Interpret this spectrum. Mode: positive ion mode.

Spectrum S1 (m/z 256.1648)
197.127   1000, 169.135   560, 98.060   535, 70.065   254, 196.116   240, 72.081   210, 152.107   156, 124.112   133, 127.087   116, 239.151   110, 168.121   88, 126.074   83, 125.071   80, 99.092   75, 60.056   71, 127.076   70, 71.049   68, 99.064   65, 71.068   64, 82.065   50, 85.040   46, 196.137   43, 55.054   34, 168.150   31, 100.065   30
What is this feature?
The ion is C12H22N3O3+. This scan alone may not settle the call. The spectrum may be mixed. RT 306 s. Energy setting: 50.

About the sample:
Organism: Escherichia coli
Instrument: Thermo Orbitrap Exploris 240
Time: 4 h
Material: culture supernatant
Treatment: untreated growth control
Strain: clinical isolate
Title: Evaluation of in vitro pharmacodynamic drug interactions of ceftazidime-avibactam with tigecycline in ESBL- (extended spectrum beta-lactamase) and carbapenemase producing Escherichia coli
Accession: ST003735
